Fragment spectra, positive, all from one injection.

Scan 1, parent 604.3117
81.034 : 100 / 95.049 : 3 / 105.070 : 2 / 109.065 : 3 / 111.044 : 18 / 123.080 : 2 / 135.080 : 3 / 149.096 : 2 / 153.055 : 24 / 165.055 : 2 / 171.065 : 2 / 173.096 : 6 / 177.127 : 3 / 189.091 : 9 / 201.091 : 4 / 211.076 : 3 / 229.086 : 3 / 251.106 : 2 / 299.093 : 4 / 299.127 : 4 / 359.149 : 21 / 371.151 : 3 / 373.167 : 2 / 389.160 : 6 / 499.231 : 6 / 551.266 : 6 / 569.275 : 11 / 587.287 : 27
Likely formula C32H42O10 ([M+NH4]+, ion C32H46NO10+). Retention time: 9.6 min.
Fragment ions: 81.034 = C5H5O+; 111.044 = C6H7O2+; 153.055 = C8H9O3+; 173.096 = C12H13O+; 189.091 = C12H13O2+; 201.091 = C13H13O2+; 359.149 = C20H23O6+; 389.160 = C21H25O7+; 499.231 = C28H35O8+; 551.266 = C32H39O8+ (2 H2O + NH3 lost); 569.275 = C32H41O9+ (H2O + NH3 lost); 587.287 = C32H43O10+ (NH3 lost)

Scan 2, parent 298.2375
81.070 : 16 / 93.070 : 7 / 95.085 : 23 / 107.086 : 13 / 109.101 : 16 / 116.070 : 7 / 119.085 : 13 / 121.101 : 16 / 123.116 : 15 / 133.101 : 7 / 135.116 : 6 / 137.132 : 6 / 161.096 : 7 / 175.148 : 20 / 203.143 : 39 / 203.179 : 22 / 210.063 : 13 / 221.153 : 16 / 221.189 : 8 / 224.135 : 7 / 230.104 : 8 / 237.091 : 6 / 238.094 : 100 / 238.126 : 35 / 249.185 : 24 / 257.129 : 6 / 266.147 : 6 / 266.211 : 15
Tentative composition C17H32NO3+. Retention time: 10.0 min.
Fragment ions: 81.070 = C6H9+; 93.070 = C7H9+; 95.085 = C7H11+; 107.086 = C8H11+; 109.101 = C8H13+; 116.070 = C5H10NO2+; 119.085 = C9H11+; 121.101 = C9H13+; 123.116 = C9H15+; 133.101 = C10H13+; 135.116 = C10H15+; 137.132 = C10H17+; 161.096 = C11H13O+; 203.143 = C14H19O+ (C3H13NO2 lost); 203.179 = C15H23+ (C2H9NO3 lost); 221.153 = C14H21O2+ (C3H11NO lost); 221.189 = C15H25O+ (C2H7NO2 lost); 249.185 = C16H25O2+ (CH7NO lost); 266.211 = C16H28NO2+ (CH4O lost)

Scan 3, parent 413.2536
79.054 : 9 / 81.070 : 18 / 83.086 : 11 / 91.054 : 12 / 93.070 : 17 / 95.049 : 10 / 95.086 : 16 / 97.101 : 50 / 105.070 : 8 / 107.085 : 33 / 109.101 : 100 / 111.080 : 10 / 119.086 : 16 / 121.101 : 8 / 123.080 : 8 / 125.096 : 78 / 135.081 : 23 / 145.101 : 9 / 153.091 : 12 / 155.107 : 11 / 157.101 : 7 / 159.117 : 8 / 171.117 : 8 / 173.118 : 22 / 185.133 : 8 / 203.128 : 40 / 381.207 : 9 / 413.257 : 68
Tentative formulas, best first: C22H37O7+ (97% of fragment height). If C22H37O7+: fragment formulas: 203.128 C10H19O4+, 185.133 C14H17+, 173.118 C9H17O3+, 171.117 C13H15+, 159.117 C12H15+, 157.101 C12H13+, 155.107 C9H15O2+, 153.091 C9H13O2+, 145.101 C11H13+, 135.081 C9H11O+, 125.096 C8H13O+, 123.080 C8H11O+, 121.101 C9H13+, 119.086 C9H11+, 111.080 C7H11O+, 109.101 C8H13+, 107.085 C8H11+, 105.070 C8H9+, 97.101 C7H13+, 95.086 C7H11+, 95.049 C6H7O+, 93.070 C7H9+, 91.054 C7H7+, 83.086 C6H11+, 81.070 C6H9+, 79.054 C6H7+. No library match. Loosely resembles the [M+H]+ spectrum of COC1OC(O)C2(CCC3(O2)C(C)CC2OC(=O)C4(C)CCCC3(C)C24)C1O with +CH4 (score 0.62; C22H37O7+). Retention time: 10.1 min.

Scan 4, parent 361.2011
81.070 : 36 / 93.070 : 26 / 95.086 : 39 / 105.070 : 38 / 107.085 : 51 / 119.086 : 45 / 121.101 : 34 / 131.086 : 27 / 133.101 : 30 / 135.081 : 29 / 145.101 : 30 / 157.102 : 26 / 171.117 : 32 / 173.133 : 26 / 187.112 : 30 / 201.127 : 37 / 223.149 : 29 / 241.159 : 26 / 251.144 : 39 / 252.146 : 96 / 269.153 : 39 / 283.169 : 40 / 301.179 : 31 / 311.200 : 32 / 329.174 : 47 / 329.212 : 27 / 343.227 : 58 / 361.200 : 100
Composition C21H29O5+; not identified further. Retention time: 10.2 min.
Fragment ions: 81.070 = C6H9+; 93.070 = C7H9+; 95.086 = C7H11+; 105.070 = C8H9+; 107.085 = C8H11+; 119.086 = C9H11+; 121.101 = C9H13+; 131.086 = C10H11+; 133.101 = C10H13+; 135.081 = C9H11O+; 145.101 = C11H13+; 157.102 = C12H13+; 171.117 = C13H15+; 173.133 = C13H17+; 187.112 = C13H15O+; 201.127 = C14H17O+; 223.149 = C17H19+; 241.159 = C17H21O+; 251.144 = C18H19O+; 269.153 = C18H21O2+ (C3H8O3 lost); 283.169 = C19H23O2+ (C2H6O3 lost); 301.179 = C19H25O3+ (C2H4O2 lost); 329.174 = C20H25O4+ (CH4O lost); 361.200 = C21H29O5+ (precursor)

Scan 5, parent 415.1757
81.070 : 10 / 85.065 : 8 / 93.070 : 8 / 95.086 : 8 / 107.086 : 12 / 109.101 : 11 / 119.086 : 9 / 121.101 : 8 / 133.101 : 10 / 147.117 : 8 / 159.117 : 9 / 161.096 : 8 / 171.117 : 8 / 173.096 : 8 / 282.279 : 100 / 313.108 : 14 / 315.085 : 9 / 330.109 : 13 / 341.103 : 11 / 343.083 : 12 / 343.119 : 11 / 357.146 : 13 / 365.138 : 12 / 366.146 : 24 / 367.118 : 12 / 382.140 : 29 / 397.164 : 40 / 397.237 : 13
Losses from the precursor: H2O to 397.164. Fragments with one fitting formula: 171.117 C13H15+, 159.117 C12H15+, 147.117 C11H15+, 133.101 C10H13+, 121.101 C9H13+, 119.086 C9H11+, 109.101 C8H13+, 107.086 C8H11+, 95.086 C7H11+, 93.070 C7H9+, 85.065 C5H9O+, 81.070 C6H9+. No formula scored well. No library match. Retention time: 10.3 min.

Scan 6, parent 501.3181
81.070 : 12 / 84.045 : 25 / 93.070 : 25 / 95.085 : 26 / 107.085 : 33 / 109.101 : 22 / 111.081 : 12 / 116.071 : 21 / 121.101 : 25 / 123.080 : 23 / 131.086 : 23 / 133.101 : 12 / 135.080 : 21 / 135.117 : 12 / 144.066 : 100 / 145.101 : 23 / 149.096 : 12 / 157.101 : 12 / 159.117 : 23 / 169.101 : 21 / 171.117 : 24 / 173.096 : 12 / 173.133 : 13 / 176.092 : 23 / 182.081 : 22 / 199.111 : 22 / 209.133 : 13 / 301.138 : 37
Likely formula C25H44N2O8 ([M+H]+, ion C25H45N2O8+). A better scan would help confirm this. Retention time: 10.3 min.
Fragment ions: 81.070 = C6H9+; 84.045 = C4H6NO+; 93.070 = C7H9+; 95.085 = C7H11+; 107.085 = C8H11+; 109.101 = C8H13+; 111.081 = C7H11O+; 116.071 = C5H10NO2+; 121.101 = C9H13+; 123.080 = C8H11O+; 131.086 = C10H11+; 133.101 = C10H13+; 135.080 = C9H11O+; 135.117 = C10H15+; 144.066 = C6H10NO3+; 145.101 = C11H13+; 149.096 = C10H13O+; 157.101 = C12H13+; 159.117 = C12H15+; 169.101 = C13H13+; 171.117 = C13H15+; 173.096 = C12H13O+; 173.133 = C13H17+; 176.092 = C7H14NO4+; 182.081 = C9H12NO3+; 199.111 = C14H15O+; 209.133 = C16H17+

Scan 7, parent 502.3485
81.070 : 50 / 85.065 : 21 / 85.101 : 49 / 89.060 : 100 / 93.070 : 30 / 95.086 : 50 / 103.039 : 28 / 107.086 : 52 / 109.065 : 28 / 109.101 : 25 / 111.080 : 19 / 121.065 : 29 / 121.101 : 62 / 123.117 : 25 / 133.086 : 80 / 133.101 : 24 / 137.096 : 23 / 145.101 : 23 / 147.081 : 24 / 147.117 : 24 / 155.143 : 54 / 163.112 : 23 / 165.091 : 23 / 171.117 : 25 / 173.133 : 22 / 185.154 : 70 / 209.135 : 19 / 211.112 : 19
Fragments with one fitting formula: 173.133 C13H17+, 165.091 C10H13O2+, 163.112 C11H15O+, 155.143 C10H19O+, 147.117 C11H15+, 145.101 C11H13+, 137.096 C9H13O+, 133.101 C10H13+, 133.086 C6H13O3+, 123.117 C9H15+, 121.101 C9H13+, 121.065 C8H9O+, 111.080 C7H11O+, 109.101 C8H13+, 109.065 C7H9O+, 107.086 C8H11+, 103.039 C4H7O3+, 95.086 C7H11+, 93.070 C7H9+, 89.060 C4H9O2+, 85.101 C6H13+, 85.065 C5H9O+, 81.070 C6H9+. Commonly read as 133.086 (polyethylene glycol unit), 89.060 (polyethylene glycol unit), though other structures fit. Tentative formulas, best first: C25H48N3O7+ (92% of fragment height). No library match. Retention time: 10.5 min.

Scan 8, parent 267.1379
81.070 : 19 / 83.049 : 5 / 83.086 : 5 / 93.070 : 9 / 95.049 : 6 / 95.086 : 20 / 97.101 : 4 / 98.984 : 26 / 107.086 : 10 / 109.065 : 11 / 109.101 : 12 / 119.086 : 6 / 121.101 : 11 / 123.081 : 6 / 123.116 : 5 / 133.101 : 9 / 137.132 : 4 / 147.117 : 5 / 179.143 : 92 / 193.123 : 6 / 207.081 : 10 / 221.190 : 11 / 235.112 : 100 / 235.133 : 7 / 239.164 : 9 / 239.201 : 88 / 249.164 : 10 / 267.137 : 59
Tentative composition C18H19O2+. Retention time: 10.6 min.

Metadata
Source given for the study: environmental samples
Acquired on: Q Exactive
Preparation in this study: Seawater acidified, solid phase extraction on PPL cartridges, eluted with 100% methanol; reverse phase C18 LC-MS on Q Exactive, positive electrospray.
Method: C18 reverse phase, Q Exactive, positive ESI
Extract: solid phase extraction (PPL), methanol
Material: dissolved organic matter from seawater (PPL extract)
Study: Lab ETNP 2017 and 2018
Repository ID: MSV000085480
